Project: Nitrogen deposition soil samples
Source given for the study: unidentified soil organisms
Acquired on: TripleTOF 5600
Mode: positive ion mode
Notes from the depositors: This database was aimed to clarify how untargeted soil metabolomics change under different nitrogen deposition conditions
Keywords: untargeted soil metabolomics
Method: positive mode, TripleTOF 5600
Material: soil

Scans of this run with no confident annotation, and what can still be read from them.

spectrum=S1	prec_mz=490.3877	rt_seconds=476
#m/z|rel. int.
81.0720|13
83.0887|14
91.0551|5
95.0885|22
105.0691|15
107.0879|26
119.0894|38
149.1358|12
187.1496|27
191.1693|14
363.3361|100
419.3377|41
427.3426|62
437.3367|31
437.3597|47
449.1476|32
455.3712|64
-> Tentative composition C30H52NO4+. This scan alone may not settle the call.

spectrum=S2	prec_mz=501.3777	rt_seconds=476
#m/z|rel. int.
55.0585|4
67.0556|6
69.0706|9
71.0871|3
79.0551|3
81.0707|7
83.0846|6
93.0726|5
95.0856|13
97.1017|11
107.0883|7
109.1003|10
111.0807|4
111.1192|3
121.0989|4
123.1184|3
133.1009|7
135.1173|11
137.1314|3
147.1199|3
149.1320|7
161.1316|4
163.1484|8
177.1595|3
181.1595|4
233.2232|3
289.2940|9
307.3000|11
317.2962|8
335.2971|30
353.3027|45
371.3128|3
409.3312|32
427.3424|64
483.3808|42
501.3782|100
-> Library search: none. No confident formula. Fragments with one fitting formula: 135.1173 C10H15+, 97.1017 C7H13+, 95.0856 C7H11+.

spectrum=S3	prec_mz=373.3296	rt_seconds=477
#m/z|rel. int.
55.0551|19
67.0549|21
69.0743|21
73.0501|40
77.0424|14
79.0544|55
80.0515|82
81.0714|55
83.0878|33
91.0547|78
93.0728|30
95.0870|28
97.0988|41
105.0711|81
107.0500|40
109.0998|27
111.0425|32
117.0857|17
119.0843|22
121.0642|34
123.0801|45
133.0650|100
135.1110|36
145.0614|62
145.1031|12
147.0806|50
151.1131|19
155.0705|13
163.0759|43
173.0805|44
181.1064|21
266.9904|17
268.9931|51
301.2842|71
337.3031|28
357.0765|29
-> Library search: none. No confident formula. Fragments with one fitting formula: 107.0500 C7H7O+, 91.0547 C7H7+, 79.0544 C6H7+. Possible markers: 91.0547 (benzyl or tropylium).

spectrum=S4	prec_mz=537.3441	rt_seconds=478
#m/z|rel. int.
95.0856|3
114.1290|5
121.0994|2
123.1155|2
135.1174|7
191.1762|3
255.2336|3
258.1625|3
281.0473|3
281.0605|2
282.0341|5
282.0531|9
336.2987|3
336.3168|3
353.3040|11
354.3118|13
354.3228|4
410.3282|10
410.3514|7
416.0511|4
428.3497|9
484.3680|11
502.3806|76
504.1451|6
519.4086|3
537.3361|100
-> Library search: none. No confident formula. Fragments with one fitting formula: 135.1174 C10H15+, 114.1290 C7H16N+.

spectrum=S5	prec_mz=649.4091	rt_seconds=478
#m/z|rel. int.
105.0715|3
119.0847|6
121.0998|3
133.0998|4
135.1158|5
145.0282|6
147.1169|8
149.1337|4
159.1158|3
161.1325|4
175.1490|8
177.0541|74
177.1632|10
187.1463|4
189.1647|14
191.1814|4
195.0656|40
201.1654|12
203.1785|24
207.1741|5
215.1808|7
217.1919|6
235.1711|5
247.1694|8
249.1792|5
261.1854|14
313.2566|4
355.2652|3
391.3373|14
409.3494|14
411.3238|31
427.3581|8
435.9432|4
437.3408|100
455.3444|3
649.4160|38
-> Tentatively Eucalyptolic acid, COc1cc(C=CC(=O)OC2C(O)CC3(C)C(CCC4(C)C3CC=C3C5CC(C)(C)CCC5(C(=O)O)CCC34C)C2(C)C)ccc1O or a related isomer (C40H56O7, [M+H]+).

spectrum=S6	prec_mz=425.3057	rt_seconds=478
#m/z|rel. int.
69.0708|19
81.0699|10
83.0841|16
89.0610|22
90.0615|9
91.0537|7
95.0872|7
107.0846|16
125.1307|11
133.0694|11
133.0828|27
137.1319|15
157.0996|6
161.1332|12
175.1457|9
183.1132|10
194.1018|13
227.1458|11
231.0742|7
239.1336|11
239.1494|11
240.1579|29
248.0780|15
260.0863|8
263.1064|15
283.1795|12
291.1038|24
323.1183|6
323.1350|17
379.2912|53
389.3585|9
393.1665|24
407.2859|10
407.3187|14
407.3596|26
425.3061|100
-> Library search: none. No confident formula. Fragments with one fitting formula: 161.1332 C12H17+, 137.1319 C10H17+, 69.0708 C5H9+.

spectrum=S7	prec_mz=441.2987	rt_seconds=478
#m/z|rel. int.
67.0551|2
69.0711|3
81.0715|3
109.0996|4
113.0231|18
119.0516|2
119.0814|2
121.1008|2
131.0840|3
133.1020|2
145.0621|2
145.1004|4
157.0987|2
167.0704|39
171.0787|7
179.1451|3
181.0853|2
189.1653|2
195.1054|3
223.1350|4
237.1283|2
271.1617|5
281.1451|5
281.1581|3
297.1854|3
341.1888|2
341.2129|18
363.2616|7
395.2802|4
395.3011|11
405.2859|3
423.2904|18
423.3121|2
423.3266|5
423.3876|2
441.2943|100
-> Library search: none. No confident formula. Precursor loses H2O to 423.2904. Fragments with one fitting formula: 133.1020 C10H13+, 119.0814 C4H11N2O2+, 113.0231 C5H5O3+.

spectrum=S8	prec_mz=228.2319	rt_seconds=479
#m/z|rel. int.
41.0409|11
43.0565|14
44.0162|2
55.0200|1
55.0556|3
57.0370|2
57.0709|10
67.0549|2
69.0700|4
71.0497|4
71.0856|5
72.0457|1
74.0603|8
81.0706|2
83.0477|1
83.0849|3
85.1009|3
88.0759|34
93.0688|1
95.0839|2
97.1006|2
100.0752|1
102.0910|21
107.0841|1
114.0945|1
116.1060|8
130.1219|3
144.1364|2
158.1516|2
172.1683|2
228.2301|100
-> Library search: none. No confident formula. Fragments with one fitting formula: 88.0759 C4H10NO+, 74.0603 C3H8NO+, 57.0709 C4H9+.

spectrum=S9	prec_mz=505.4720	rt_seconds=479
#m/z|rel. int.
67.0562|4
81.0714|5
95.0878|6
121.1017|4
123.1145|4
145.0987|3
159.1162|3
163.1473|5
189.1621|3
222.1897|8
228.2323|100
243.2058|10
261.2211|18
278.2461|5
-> Tentative composition C32H61N2O2+.
Ranked candidates for C32H57NO2 [M+NH4]+: CCC=CCC=CCC=CCCCCCCCC(=O)NC(=O)CCCCCCCCCCCCC (in silico), p=20% | not listed, p=80%

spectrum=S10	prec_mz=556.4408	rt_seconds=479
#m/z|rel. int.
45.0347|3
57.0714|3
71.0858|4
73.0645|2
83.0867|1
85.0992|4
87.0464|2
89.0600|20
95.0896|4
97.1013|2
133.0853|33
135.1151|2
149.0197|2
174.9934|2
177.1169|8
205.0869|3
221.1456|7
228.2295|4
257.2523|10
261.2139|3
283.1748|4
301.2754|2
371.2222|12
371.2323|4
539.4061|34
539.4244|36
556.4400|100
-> Ion formula C28H62NO9+; adduct and structure open. This scan alone may not settle the call.

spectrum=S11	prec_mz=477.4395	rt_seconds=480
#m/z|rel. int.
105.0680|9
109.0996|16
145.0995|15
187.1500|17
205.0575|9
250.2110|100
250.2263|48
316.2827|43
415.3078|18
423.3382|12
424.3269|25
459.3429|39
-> Ion formula C28H58N2NaO2+; adduct and structure open. Another ion of the same compound would help confirm this.

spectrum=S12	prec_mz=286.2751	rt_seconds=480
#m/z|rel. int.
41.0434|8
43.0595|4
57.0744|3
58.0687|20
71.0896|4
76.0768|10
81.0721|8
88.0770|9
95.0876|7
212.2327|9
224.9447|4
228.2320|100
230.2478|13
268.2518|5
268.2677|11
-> Ion C17H36NO2+, likely [M+H]+ of C17H35NO2; structure open.
Ranked candidates for C17H35NO2 [M+H]+: N-(3-hydroxypropyl)tetradecanamide, CCCCCCCCCCCCCC(=O)NCCCO, p=15% | N-(2-hydroxypropyl)tetradecanamide, CCCCCCCCCCCCCC(=O)NCC(C)O, p=8% | not listed, p=77%

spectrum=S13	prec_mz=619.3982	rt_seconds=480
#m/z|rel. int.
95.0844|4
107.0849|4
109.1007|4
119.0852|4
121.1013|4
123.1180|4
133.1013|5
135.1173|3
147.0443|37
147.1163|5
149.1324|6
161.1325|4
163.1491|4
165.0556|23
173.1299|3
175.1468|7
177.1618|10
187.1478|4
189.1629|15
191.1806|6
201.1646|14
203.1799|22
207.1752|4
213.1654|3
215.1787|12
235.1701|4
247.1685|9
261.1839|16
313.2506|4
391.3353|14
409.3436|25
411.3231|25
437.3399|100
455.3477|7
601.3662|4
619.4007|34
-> Tentatively 3-O-cis-Coumaroylmaslinic acid, CC1(C)CCC2(C(=O)O)CCC3(C)C(=CCC4C5(C)CC(O)C(OC(=O)C=Cc6ccc(O)cc6)C(C)(C)C5CCC43C)C2C1 or a related isomer (C39H54O6, [M+H]+). Likely class: Prenol lipids.
Ranked candidates for C39H54O6 [M+H]+: 3-O-cis-Coumaroylmaslinic acid, CC1(C)CCC2(C(=O)O)CCC3(C)C(=CCC4C5(C)CC(O)C(OC(=O)C=Cc6ccc(O)cc6)C(C)(C)C5CCC43C)C2C1, p=17% | CC1CCC2(C(=O)O)CCC3(C)C(=CCC4C5(C)CC(O)C(OC(=O)C=Cc6ccc(O)cc6)C(C)(C)C5CCC43C)C2C1C, p=9% | not listed, p=74%

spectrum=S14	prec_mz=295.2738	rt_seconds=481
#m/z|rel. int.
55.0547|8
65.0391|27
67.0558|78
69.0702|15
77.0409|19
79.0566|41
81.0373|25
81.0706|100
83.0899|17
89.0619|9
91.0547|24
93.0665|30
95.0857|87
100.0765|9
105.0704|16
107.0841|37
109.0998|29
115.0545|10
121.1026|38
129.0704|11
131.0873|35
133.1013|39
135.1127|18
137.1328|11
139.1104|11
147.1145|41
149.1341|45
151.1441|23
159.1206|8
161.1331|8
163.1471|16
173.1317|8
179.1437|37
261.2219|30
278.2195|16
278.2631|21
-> Tentative composition C18H35N2O+. Another ion of the same compound would help confirm this.

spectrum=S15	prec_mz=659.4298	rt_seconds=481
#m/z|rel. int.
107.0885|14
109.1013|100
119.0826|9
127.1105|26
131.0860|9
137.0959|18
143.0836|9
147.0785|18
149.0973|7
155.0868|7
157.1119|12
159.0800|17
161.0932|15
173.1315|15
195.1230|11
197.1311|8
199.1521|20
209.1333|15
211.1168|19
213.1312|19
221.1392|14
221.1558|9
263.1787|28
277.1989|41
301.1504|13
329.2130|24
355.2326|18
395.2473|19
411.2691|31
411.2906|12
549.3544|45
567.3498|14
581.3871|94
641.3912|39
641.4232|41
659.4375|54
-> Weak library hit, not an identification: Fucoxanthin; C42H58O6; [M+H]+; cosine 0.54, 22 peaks. No confident formula. Fragments with one fitting formula: 149.0973 C10H13O+, 131.0860 C10H11+, 109.1013 C8H13+.

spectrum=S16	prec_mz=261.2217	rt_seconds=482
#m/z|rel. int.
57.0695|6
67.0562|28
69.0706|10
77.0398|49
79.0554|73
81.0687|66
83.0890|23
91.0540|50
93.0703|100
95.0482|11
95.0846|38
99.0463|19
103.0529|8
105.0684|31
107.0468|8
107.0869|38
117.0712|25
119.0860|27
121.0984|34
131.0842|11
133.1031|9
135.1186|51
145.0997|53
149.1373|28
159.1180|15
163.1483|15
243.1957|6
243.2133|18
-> Ion formula C18H29O+; adduct and structure open. This scan alone may not settle the call.
